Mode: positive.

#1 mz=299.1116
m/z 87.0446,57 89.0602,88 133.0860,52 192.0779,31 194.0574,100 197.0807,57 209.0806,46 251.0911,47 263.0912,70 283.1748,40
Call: Best ion formula, uncertain: C14H19O7+. A better scan would help confirm this. Observed at 105 s.
Assigned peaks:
87.0446 C4H7O2+
89.0602 C4H9O2+
192.0779 C11H12O3+•
194.0574 C10H10O4+•
197.0807 C10H13O4+
209.0806 C11H13O4+ loss of C3H6O3
251.0911 C13H15O5+ loss of CH4O2
263.0912 C14H15O5+ loss of 2 H2O

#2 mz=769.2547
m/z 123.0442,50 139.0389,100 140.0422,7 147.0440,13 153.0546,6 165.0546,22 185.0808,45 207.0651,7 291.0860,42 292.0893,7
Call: Best ion formula, uncertain: C35H45O19+. Observed at 107 s.
Assigned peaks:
123.0442 C7H7O2+
139.0389 C7H7O3+
147.0440 C9H7O2+
153.0546 C8H9O3+
165.0546 C9H9O3+
185.0808 C9H13O4+
207.0651 C11H11O4+
291.0860 C15H15O6+

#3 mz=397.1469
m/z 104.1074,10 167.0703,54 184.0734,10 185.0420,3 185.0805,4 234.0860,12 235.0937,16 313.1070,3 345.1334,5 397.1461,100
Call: C17H26NaO9+; most likely C17H26O9 as [M+Na]+. No structure assigned. Observed at 109 s.
Chance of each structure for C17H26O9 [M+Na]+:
Dihydrosyringin, COc1cc(CCCO)cc(OC)c1OC1OC(CO)C(O)C(O)C1O (25%)
not listed (75%)
Assigned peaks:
167.0703 C9H11O3+
184.0734 C9H12O4+•
185.0420 C6H10NaO5+
185.0805 C9H13O4+
234.0860 C11H15NaO4+•
235.0937 C11H16NaO4+
397.1461 C17H26NaO9+ (precursor)

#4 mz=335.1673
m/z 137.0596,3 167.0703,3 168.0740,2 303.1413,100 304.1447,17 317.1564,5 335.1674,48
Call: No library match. Formula candidates: C13H28NaO8+, score 0.64; C19H27O3S+, score 0.30. Top candidate: [M+Na]+ of C13H28O8. Assuming C13H28NaO8+: fragment formulas: 317.1564 C13H26NaO7+, 303.1413 C12H24NaO7+. Losses from the precursor: CH4O to 303.1413. Observed at 108 s.

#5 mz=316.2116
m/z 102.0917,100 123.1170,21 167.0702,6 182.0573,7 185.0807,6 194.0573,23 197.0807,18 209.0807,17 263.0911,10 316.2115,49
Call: C16H30NO5+; most likely C16H29NO5 as [M+H]+. No structure assigned. A better scan would help confirm this. Observed at 110 s.
Chance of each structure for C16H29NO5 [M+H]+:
COC(=O)CCC(=O)OCCN1C(C)(C)CC(O)CC1(C)C (9%)
CC1(C)CC(OC(=O)CCCC(=O)O)CC(C)(C)N1CCO (in silico) (3%)
not listed (88%)
Assigned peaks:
102.0917 C5H12NO+
123.1170 C9H15+
167.0702 C9H11O3+
185.0807 C9H13O4+
316.2115 C16H30NO5+ (precursor)

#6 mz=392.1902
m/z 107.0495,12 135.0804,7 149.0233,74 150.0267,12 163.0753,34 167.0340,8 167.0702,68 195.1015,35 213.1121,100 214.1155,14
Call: [M+NH4]+ of C17H26O9; a weak lead is Dihydrosyringin, COc1cc(CCCO)cc(OC)c1OC1OC(CO)C(O)C(O)C1O or something close to it. Likely class: Organooxygen compounds. Observed at 106 s.
Chance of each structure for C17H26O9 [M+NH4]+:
Dihydrosyringin, COc1cc(CCCO)cc(OC)c1OC1OC(CO)C(O)C(O)C1O (62%)
not listed (38%)
Assigned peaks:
107.0495 C7H7O+
135.0804 C9H11O+
149.0233 C8H5O3+
163.0753 C10H11O2+
167.0340 C8H7O4+
167.0702 C9H11O3+
195.1015 C11H15O3+
213.1121 C11H17O4+

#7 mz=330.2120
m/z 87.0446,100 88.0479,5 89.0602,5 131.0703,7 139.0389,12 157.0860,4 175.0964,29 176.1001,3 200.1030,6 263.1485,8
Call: Best ion formula, uncertain: C13H32NO8+. Another ion of the same compound would help confirm this. Observed at 107 s.
Assigned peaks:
87.0446 C4H7O2+
89.0602 C4H9O2+
131.0703 C6H11O3+
139.0389 C7H7O3+
175.0964 C8H15O4+
263.1485 C12H23O6+ loss of CH9NO2

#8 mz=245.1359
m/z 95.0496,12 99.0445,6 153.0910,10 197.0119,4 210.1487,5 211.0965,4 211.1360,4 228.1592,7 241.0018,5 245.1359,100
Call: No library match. No confident formula. Observed at 105 s.

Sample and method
Source given for the study: environmental samples
Acquired on: Q-Exactive
Preparation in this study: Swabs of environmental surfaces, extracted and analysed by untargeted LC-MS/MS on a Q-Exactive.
Material: environmental swab
Setting: human habitat
Project: MS Human Habitat Group 2
Keywords: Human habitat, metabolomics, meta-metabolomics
